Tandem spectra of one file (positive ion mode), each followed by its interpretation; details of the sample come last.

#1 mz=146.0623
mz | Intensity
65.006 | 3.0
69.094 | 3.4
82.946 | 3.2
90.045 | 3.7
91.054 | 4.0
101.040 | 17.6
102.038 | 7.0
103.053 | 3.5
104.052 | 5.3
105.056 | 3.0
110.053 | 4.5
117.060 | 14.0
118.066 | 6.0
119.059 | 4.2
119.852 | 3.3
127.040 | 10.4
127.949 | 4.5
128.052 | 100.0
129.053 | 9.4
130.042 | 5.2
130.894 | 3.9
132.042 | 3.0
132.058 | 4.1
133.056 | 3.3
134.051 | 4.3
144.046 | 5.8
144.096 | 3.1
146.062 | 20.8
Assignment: Best ion formula, uncertain: C6H12NOS+. The call may need more than this one scan. It comes off at 180 s.
Peak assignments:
- 102.038 = C4H8NS+
- 104.052 = C4H10NS+
- 128.052 = C6H10NS+
- 146.062 = C6H12NOS+ (precursor)

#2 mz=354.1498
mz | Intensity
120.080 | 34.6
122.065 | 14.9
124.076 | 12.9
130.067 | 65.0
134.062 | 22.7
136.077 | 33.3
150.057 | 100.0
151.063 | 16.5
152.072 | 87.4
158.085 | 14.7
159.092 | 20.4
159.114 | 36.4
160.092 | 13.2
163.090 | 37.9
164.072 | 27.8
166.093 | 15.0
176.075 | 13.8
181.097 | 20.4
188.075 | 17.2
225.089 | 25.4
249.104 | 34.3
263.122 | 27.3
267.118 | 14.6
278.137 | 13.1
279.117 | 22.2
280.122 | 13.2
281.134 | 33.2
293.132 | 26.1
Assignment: Likely formula C19H19N3O4 ([M+H]+, ion C19H20N3O4+). It comes off at 190 s.
Chance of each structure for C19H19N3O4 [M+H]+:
- Cc1ncc(CO)c(C2NC(C(=O)O)Cc3c2[nH]c2ccccc32)c1O (46%)
- Cc1ncc(CO)c(C=NC(Cc2c[nH]c3ccccc23)C(=O)O)c1O (9%)
- O=C(O)C1=CC(=CC=NC(Cc2c[nH]c3ccccc23)C(=O)O)CCN1 (3%)
- something else (42%)
Peak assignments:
- 120.080 = C8H10N+
- 124.076 = C7H10NO+
- 130.067 = C9H8N+
- 134.062 = C8H8NO+
- 136.077 = C8H10NO+
- 150.057 = C8H8NO2+
- 152.072 = C8H10NO2+
- 159.092 = C10H11N2+
- 164.072 = C9H10NO2+
- 181.097 = C9H13N2O2+
- 249.104 = C16H13N2O+
- 293.132 = C18H17N2O2+

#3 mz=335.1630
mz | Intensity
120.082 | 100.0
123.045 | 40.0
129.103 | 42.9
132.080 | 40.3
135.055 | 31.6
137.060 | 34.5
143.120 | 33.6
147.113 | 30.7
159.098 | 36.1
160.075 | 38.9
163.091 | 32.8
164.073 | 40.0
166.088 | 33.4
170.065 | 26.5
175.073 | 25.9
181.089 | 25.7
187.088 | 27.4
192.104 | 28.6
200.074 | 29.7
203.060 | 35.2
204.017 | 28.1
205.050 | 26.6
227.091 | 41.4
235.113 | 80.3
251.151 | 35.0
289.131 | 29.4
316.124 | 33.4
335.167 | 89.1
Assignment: Tentative formulas, best first: C14H27N2O5S+, score 0.12. By mass alone: 143.120 C7H15N2O+. It comes off at 191 s.

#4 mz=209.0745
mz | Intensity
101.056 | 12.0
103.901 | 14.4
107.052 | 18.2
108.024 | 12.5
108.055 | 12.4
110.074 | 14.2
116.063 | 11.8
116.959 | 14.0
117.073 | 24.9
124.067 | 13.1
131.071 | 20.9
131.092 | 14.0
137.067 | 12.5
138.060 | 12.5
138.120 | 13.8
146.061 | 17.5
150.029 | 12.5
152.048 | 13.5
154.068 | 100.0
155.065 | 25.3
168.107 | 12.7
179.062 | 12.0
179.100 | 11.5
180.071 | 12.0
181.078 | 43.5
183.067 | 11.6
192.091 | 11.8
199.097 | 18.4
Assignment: Tentative formulas, best first: C10H13N2OS+, score 0.33. It comes off at 195 s.

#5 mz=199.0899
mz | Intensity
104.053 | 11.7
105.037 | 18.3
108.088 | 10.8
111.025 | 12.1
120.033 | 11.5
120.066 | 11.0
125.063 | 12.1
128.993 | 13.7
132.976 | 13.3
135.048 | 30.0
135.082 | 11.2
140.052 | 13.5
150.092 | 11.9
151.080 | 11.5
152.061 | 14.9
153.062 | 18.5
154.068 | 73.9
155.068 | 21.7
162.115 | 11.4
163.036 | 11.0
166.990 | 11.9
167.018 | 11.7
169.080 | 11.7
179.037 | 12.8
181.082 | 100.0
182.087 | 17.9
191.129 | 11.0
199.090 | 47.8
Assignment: Losses from the precursor: CH2O to 169.080, CH3NO to 154.068. It comes off at 197 s.

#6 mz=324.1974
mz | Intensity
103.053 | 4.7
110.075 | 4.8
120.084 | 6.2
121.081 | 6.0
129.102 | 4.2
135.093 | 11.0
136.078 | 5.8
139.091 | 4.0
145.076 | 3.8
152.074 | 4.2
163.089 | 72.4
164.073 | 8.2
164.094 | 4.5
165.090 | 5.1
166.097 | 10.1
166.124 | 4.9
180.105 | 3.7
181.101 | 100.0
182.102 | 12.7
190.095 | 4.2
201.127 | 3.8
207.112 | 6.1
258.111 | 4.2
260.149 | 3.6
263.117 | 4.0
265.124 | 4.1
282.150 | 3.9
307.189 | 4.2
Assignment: Best ion formula, uncertain: C21H26NO2+. This scan alone may not settle the call. It comes off at 206 s.
Peak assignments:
- 103.053 = C8H7+
- 165.090 = C10H13O2+
- 166.124 = C10H16NO+
- 181.101 = C14H13+
- 265.124 = C18H17O2+

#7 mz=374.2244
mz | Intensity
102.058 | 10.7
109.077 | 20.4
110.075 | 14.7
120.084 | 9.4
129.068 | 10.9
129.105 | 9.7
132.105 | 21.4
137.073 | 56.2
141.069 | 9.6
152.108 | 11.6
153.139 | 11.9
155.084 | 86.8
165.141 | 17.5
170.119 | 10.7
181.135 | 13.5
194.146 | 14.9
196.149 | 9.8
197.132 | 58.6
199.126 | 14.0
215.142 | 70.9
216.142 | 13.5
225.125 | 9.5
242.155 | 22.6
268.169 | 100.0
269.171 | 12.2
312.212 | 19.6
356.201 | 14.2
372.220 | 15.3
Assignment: Likely formula C17H31N3O6 ([M+H]+, ion C17H32N3O6+). It comes off at 211 s.
Peak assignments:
- 109.077 = C6H9N2+
- 129.068 = C5H9N2O2+
- 137.073 = C7H9N2O+
- 141.069 = C11H9+
- 152.108 = C9H14NO+
- 153.139 = C9H17N2+
- 155.084 = C12H11+
- 170.119 = C9H16NO2+
- 181.135 = C10H17N2O+
- 197.132 = C15H17+
- 215.142 = C15H19O+
- 242.155 = C16H20NO+

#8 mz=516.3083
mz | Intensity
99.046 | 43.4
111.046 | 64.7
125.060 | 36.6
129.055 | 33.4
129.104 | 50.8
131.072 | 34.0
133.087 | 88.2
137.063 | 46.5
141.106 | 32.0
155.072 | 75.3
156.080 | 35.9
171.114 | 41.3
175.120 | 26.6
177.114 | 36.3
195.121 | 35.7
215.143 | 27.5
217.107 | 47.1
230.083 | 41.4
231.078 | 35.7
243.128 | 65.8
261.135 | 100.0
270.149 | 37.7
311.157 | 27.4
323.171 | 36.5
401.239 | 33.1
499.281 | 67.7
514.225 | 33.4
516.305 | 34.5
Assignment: Tentative formulas, best first: C25H46N3O6S+, score 0.27; C28H42N3O6+, score 0.21. Losses from the precursor: NH3 to 499.281. By mass alone: 111.046 C6H7O2+, 99.046 C5H7O2+. It comes off at 214 s.

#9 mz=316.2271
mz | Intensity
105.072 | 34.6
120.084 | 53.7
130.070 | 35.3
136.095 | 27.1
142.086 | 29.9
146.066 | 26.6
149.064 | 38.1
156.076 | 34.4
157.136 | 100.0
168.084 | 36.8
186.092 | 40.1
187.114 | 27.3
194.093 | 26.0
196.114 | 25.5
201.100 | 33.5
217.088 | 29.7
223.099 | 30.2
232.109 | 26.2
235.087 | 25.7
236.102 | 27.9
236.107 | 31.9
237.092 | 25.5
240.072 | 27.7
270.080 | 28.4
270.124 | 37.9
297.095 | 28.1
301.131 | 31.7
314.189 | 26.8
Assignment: Best ion formula, uncertain: C20H30NO2+. This scan alone may not settle the call. Some main peaks are unassigned, so the spectrum may be mixed. It comes off at 214 s.

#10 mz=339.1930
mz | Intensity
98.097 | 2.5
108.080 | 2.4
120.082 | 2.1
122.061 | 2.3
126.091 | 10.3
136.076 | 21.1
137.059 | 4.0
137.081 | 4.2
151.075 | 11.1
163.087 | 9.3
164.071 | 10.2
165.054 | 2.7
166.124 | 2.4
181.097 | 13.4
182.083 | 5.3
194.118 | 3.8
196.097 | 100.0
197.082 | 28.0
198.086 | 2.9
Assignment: Tentative formulas, best first: C17H27N2O5+, score 0.15. It comes off at 222 s.

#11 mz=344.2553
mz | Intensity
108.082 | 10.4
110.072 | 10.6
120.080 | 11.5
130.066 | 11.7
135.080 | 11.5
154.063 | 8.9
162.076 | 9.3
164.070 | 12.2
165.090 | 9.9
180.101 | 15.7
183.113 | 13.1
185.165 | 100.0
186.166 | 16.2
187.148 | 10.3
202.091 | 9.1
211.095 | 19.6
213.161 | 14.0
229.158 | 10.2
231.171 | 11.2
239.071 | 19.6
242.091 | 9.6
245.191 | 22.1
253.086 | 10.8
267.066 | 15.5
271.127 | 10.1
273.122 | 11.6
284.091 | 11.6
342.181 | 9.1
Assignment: Best ion formula, uncertain: C17H34N3O4+. This scan alone may not settle the call. It comes off at 224 s.
Chance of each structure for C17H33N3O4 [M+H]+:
- Val-Ile-Ile, CCC(C)C(NC(=O)C(NC(=O)C(N)C(C)C)C(C)CC)C(=O)O (14%)
- Val-Ile-Leu, CCC(C)C(NC(=O)C(N)C(C)C)C(=O)NC(CC(C)C)C(=O)O (8%)
- Ile-Val-Leu, CCC(C)C(N)C(=O)NC(C(=O)NC(CC(C)C)C(=O)O)C(C)C (6%)
- Val-Leu-Ile, CCC(C)C(NC(=O)C(CC(C)C)NC(=O)C(N)C(C)C)C(=O)O (5%)
- something else (67%)
Peak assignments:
- 108.082 = C7H10N+
- 110.072 = C5H8N3+
- 120.080 = C8H10N+
- 130.066 = C9H8N+
- 135.080 = C9H11O+
- 162.076 = C6H12NO4+
- 164.070 = C9H10NO2+
- 180.101 = C10H14NO2+
- 183.113 = C9H15N2O2+
- 185.165 = C10H21N2O+
- 187.148 = C14H19+
- 213.161 = C11H21N2O2+
- 229.158 = C16H21O+
- 231.171 = C11H23N2O3+

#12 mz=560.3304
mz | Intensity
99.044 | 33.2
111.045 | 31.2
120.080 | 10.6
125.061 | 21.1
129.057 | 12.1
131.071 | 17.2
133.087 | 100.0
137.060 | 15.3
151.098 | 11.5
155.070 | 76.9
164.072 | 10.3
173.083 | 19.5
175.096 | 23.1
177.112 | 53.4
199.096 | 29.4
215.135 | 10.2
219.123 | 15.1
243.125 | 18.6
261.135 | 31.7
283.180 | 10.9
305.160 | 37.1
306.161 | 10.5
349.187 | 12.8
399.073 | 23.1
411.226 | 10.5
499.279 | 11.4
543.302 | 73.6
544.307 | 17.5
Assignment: Likely formula C24H46O13 ([M+NH4]+, ion C24H50NO13+). It comes off at 225 s.
Peak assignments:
- 99.044 = C5H7O2+
- 111.045 = C6H7O2+
- 125.061 = C7H9O2+
- 131.071 = C6H11O3+
- 133.087 = C6H13O3+
- 137.060 = C8H9O2+
- 151.098 = C6H15O4+
- 155.070 = C8H11O3+
- 164.072 = C9H10NO2+
- 173.083 = C8H13O4+
- 175.096 = C8H15O4+
- 177.112 = C8H17O4+
- 199.096 = C10H15O4+
- 219.123 = C10H19O5+
- 243.125 = C12H19O5+
- 261.135 = C12H21O6+
- 305.160 = C14H25O7+
- 499.279 = C22H43O12+
- 543.302 = C24H47O13+

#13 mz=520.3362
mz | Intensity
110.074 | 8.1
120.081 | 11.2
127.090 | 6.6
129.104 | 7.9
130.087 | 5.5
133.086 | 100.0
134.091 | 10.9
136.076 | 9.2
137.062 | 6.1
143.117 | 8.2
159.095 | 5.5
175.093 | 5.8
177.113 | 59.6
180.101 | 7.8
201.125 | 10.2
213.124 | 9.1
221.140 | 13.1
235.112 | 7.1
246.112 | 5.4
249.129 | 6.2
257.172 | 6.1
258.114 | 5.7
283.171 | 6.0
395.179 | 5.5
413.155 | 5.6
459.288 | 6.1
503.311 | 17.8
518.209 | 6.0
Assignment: [M+NH4]+ of C22H46O12, probably undecaethylene glycol, OCCOCCOCCOCCOCCOCCOCCOCCOCCOCCOCCO. It comes off at 230 s.
Chance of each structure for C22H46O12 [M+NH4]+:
- undecaethylene glycol, OCCOCCOCCOCCOCCOCCOCCOCCOCCOCCOCCO (83%)
- something else (17%)
Peak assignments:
- 133.086 = C6H13O3+ (piece *CCOCCOCCO)
- 177.113 = C8H17O4+ (piece *CCOCCOCCOCCO)
- 180.101 = C10H14NO2+
- 221.140 = C10H21O5+ (piece *CCOCCOCCOCCOCCO)
- 235.112 = C17H15O+
- 246.112 = C14H16NO3+
- 249.129 = C18H17O+
- 257.172 = C14H25O4+
- 258.114 = C15H16NO3+
- 283.171 = C19H23O2+
- 503.311 = C22H47O12+

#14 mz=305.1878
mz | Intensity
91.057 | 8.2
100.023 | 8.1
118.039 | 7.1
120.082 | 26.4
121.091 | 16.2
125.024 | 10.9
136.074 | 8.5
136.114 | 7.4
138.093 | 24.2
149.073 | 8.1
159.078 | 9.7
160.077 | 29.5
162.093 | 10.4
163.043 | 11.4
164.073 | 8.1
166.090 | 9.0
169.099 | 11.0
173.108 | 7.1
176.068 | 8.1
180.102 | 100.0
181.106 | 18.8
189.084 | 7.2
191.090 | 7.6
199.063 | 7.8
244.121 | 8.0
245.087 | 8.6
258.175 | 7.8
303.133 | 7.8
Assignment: No annotation. It comes off at 232 s.

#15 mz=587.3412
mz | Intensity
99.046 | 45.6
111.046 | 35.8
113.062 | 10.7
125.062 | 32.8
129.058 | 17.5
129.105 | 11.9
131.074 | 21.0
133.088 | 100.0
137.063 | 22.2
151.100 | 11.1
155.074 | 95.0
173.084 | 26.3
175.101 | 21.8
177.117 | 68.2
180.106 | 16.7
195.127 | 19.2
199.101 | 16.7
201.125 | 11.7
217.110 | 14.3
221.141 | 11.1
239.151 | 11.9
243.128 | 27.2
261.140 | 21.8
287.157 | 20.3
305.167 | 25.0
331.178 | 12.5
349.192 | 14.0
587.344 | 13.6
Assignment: Likely formula C26H46N6O9 ([M+H]+, ion C26H47N6O9+). Class: Carboxylic acids and derivatives. This scan alone may not settle the call. It comes off at 235 s.
Peak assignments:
- 201.125 = C9H17N2O3+
- 243.128 = C6H19N4O6+
- 261.140 = C18H17N2+
- 305.167 = C20H21N2O+
- 587.344 = C26H47N6O9+ (precursor)

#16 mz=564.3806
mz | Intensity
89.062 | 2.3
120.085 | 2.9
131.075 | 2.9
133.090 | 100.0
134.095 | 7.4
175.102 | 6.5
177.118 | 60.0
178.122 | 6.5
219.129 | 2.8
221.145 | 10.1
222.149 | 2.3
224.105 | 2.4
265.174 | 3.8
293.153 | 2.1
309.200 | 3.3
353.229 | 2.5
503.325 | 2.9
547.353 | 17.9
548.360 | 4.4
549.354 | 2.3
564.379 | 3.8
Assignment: Tentative formulas, best first: C31H54N3O4S+, score 0.11. Losses from the precursor: NH3 to 547.353. It comes off at 238 s.

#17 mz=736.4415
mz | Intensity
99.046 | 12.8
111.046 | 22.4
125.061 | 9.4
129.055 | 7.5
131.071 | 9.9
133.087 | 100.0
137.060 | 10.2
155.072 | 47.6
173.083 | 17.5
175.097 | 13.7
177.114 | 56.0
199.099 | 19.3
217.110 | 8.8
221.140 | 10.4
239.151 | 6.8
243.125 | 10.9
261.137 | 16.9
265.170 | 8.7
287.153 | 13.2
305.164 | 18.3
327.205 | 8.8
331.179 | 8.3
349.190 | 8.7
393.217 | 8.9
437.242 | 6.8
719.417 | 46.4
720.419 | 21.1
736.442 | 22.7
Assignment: Best ion formula, uncertain: C32H66NO17+. It comes off at 257 s.
Peak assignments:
- 99.046 = C5H7O2+
- 111.046 = C6H7O2+
- 125.061 = C7H9O2+
- 129.055 = C6H9O3+
- 131.071 = C6H11O3+
- 133.087 = C6H13O3+
- 137.060 = C8H9O2+
- 155.072 = C8H11O3+
- 173.083 = C8H13O4+
- 175.097 = C8H15O4+
- 177.114 = C8H17O4+
- 221.140 = C10H21O5+
- 239.151 = C10H23O6+
- 393.217 = C29H29O+
- 736.442 = C32H66NO17+ (precursor)

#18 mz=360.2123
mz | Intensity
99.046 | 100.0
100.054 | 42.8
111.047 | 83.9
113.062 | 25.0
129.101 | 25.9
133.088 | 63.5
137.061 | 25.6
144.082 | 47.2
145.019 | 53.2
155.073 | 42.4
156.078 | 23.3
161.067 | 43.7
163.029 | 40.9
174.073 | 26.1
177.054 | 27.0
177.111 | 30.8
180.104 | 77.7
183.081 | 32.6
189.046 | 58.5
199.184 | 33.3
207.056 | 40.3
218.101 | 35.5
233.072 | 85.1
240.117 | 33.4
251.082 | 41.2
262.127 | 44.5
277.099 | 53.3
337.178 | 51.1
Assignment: By mass alone: 99.046 C5H7O2+. It comes off at 258 s.

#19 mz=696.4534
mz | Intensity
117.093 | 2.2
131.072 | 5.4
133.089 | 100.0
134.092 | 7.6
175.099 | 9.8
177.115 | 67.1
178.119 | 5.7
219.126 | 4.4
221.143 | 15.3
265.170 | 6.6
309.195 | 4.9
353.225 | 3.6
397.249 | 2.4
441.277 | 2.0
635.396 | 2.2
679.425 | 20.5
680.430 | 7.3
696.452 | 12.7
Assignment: Tentative formulas, best first: C40H62N3O7+, score 0.09. Losses from the precursor: NH3 to 679.425. It comes off at 259 s.

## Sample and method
Species: Homo sapiens
Acquired on: maXis
Study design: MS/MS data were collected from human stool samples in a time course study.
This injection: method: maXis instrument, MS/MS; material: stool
Dataset: Human Stool Study from Human Stool
